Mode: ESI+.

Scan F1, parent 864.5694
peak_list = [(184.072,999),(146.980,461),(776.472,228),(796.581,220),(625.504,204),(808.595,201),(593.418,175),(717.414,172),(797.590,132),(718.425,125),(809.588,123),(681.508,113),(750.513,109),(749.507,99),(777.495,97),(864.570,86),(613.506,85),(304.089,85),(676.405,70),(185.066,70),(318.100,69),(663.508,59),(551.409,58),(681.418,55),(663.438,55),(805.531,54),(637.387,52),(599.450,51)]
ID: Ion formula probably C48H83NO10P+. Confidence 0.63. Retention time: 520 s.
Fragment ions: 185.066 = C5H13O7+; 318.100 = C16H16NO6+; 637.387 = C35H58O8P+; 663.438 = C38H64O7P+; 681.418 = C37H62O9P+; 749.507 = C43H74O8P+; 805.531 = C46H78O9P+ (loss of C2H5NO); 864.570 = C48H83NO10P+ (precursor)

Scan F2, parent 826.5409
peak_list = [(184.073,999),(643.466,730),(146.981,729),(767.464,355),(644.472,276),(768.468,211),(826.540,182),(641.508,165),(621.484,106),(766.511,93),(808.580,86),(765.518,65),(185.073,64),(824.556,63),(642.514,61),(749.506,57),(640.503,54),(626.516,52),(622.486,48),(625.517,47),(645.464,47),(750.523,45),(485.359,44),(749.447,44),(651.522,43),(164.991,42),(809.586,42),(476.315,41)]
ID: A weak lead: PC 40:9;O, C48H78NO9P, [M+H-H2O]+. A better scan would help confirm this. Confidence 0.68. Retention time: 523 s.
Fragment ions: 749.447 = C45H66O7P+ (loss of C3H11NO); 749.506 = C43H74O8P+ (loss of C5H3N); 765.518 = C47H74O6P+ (loss of CH3NO2); 766.511 = C46H73NO6P+ (loss of C2H4O2); 767.464 = C45H68O8P+ (loss of C3H9N); 826.540 = C48H77NO8P+ (precursor)

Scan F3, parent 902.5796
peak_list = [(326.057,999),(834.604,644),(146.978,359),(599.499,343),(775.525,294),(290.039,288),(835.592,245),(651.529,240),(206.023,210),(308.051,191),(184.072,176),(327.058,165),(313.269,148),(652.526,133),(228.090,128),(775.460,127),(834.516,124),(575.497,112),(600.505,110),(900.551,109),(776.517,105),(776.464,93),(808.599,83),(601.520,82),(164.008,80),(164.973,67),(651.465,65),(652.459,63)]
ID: Likely formula C47H84NO13P ([M+H]+, ion C47H85NO13P+). Class: Glycerophospholipids. A better scan would help confirm this. Confidence 0.88. Retention time: 525 s.
Ranked candidates for C47H84NO13P [M+H]+: CCCCCC=CCC=CCCCCCCCC(=O)OCC(COP(=O)(O)OCCNCC1(O)OCC(O)C(O)C1O)OC(=O)CCCCCCCC=CCC=CCCCCC (in silico): 0.18; other: 0.82
Fragment ions: 601.520 = C39H69O4+; 776.464 = C39H71NO12P+; 808.599 = C46H82NO10+ (loss of CH3O3P); 834.516 = C42H77NO13P+ (loss of C5H8)

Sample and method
Source given for the study: animalia
MS platform: maXis
Preparation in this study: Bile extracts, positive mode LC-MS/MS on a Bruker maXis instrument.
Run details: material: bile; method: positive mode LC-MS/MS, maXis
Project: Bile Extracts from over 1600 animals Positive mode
Keywords: Bile Acids, Animals, Bile Salts
